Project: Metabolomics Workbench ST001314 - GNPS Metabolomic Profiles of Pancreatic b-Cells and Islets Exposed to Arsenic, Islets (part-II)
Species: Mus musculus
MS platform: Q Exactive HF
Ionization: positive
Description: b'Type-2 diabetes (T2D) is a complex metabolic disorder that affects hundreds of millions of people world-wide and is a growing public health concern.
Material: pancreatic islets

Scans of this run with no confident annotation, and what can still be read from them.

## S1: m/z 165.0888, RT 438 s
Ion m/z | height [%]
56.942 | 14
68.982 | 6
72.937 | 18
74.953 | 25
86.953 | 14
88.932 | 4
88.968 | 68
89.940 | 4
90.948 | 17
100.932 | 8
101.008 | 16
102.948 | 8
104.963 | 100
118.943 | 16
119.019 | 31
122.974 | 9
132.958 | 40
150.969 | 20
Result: Reads as inorganic or metal-containing ion. Estimated probability 0.80.

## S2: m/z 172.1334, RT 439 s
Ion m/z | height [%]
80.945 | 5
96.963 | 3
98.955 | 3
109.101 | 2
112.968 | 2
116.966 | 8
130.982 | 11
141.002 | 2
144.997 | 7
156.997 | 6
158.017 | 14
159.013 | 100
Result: Composition C9H18NO2+; not identified further. A better scan would help confirm this. Much of the strong signal is not assigned to this ion.

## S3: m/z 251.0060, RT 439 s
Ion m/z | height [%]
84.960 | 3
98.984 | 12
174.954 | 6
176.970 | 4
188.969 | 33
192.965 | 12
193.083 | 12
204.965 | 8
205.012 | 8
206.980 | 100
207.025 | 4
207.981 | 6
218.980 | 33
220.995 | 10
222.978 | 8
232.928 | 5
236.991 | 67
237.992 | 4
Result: Reads as inorganic or metal-containing ion. Estimated probability 0.80.

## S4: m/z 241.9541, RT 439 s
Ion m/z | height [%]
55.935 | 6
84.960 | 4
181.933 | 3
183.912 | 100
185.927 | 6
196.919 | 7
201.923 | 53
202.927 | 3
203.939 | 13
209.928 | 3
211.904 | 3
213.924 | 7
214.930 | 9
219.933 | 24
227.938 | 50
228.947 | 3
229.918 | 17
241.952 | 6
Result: Reads as inorganic or metal-containing ion. Estimated probability 0.80.

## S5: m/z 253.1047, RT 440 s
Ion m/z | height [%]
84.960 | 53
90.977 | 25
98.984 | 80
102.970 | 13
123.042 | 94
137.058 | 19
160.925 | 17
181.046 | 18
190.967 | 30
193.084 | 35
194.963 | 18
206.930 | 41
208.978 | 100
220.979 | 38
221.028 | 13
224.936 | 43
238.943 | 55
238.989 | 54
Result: Reads as inorganic or metal-containing ion. A better scan would help confirm this. Estimated probability 0.78.

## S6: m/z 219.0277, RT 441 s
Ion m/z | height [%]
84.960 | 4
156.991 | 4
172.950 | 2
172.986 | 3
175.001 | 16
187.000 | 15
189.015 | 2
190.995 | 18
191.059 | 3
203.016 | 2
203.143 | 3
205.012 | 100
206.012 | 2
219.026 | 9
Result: Tentative formulas, best first: C5H8N4O4P+ (score 0.09, explains 37%).

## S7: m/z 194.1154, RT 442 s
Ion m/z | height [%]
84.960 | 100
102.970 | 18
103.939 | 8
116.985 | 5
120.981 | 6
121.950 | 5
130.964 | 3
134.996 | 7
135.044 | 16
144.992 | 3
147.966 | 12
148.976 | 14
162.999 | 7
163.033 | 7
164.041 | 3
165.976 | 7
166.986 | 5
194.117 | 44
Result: Tentative composition C9H17NNaO2+. This ion alone may not settle the call. Much of the strong signal is not assigned to this ion.

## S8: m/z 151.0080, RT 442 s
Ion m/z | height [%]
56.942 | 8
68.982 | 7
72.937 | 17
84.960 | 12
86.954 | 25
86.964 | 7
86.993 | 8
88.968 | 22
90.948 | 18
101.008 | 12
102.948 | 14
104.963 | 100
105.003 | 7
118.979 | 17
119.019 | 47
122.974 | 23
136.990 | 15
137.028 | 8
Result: Reads as inorganic or metal-containing ion. Estimated probability 0.80.

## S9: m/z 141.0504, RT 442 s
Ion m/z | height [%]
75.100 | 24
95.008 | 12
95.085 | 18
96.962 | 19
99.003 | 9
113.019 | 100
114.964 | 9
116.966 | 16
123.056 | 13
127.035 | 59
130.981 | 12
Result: Losses from the precursor: C2H4 to 113.019, C2H6O to 95.008.

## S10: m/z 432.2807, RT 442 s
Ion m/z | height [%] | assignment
86.096 | 2 | 
87.044 | 3 | 
89.060 | 100 | C4H9O2+
90.063 | 3 | 
131.071 | 4 | C6H11O3+
133.086 | 86 | C6H13O3+
133.109 | 4 | 
177.112 | 32 | C8H17O4+
221.138 | 5 | C10H21O5+
283.173 | 3 | 
327.202 | 2 | 
371.229 | 3 | 
415.255 | 39 | C18H39O10+ (NH3 lost)
415.751 | 2 | 
416.249 | 4 | 
Result: [M+NH4]+ of C18H38O10, probably Nonaethylene glycol, OCCOCCOCCOCCOCCOCCOCCOCCOCCO. Class: Organooxygen compounds. Estimated probability 0.88.
Ranked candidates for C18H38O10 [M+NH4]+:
88% Nonaethylene glycol, OCCOCCOCCOCCOCCOCCOCCOCCOCCO
12% other

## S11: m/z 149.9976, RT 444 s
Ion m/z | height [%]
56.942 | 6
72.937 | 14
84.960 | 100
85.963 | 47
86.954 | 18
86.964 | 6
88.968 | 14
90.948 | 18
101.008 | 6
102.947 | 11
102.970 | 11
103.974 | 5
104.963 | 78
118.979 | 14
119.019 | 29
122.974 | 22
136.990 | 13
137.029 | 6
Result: Reads as inorganic or metal-containing ion. Estimated probability 0.80.

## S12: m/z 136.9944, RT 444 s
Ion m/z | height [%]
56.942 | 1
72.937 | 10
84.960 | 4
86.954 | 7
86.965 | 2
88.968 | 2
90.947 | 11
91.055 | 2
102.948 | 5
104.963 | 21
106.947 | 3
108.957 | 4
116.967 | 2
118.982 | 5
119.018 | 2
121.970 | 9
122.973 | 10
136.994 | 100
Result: Reads as inorganic or metal-containing ion. Estimated probability 0.80.

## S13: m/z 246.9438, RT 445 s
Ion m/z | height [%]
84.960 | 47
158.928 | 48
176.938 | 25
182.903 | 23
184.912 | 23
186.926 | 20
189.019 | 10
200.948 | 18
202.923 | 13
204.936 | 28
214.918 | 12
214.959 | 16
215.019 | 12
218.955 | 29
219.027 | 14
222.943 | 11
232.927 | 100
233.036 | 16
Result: Reads as inorganic or metal-containing ion. Estimated probability 0.80.

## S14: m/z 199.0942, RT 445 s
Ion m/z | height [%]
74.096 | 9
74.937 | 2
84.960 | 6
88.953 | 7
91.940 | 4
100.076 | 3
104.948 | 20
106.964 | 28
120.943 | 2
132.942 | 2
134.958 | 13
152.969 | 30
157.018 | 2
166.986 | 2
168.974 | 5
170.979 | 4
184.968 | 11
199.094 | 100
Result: Unassigned.

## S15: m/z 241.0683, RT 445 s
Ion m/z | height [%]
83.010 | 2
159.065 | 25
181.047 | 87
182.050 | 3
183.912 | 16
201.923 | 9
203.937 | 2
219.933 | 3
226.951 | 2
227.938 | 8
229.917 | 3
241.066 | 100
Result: Losses from the precursor: C2H4O2 to 181.047. Tentative formulas, best first: C9H14NaO6+ (score 0.11, explains 42%).

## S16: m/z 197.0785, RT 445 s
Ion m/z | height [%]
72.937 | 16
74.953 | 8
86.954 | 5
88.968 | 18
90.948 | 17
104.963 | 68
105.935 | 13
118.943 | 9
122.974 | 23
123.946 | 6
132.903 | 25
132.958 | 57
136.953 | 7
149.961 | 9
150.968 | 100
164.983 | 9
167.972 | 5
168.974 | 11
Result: Reads as inorganic or metal-containing ion. Estimated probability 0.80.

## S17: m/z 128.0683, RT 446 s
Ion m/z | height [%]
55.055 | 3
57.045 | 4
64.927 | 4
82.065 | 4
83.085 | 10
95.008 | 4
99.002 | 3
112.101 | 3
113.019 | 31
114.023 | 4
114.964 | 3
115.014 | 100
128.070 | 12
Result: Composition C4H11NNaO2+; not identified further. This ion alone may not settle the call. Much of the strong signal is not assigned to this ion.

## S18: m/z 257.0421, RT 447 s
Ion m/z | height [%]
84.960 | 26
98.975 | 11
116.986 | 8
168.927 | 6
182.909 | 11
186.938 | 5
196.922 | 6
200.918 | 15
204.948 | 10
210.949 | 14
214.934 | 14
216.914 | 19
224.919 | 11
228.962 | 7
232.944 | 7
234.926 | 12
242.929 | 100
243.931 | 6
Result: Composition C9H14KO6+; not identified further. This ion alone may not settle the call. Much of the strong signal is not assigned to this ion.

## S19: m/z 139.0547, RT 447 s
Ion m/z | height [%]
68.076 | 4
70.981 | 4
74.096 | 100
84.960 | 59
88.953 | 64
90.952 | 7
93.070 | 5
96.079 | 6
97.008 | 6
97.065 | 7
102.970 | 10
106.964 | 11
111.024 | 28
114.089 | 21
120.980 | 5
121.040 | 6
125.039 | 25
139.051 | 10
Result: Losses from the precursor: C2H4 to 111.024.

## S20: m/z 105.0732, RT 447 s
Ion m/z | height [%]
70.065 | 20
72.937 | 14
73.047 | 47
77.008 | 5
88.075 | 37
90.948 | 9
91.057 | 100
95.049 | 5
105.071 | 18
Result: Losses from the precursor: CH4O to 73.047.

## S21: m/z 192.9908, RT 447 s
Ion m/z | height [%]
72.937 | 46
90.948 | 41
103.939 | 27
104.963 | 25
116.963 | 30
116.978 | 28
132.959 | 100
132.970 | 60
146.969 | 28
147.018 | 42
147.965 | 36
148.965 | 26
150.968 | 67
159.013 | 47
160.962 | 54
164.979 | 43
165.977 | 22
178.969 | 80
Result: Reads as inorganic or metal-containing ion. Estimated probability 0.80.

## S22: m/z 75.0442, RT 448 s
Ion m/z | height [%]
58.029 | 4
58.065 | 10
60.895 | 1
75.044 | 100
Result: Tentative composition C3H7O2+. A better scan would help confirm this.

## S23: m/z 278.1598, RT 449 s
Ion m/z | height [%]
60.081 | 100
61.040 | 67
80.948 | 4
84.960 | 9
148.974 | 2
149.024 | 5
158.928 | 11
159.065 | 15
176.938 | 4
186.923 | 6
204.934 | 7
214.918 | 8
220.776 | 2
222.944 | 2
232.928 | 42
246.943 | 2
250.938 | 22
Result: Unassigned.

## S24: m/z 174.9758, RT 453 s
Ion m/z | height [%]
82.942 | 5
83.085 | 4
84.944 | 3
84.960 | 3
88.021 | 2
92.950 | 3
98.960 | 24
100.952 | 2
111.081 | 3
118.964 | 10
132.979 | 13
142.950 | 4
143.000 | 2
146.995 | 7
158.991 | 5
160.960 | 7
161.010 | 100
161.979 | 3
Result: Reads as inorganic or metal-containing ion. Estimated probability 0.80.

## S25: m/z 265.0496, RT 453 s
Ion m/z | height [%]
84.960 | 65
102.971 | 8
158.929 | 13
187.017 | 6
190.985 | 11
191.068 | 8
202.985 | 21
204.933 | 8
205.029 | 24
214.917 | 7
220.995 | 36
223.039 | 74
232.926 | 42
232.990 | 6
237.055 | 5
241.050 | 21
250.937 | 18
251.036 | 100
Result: Losses from the precursor: C2H2O to 223.039, C2H4O2 to 205.029.
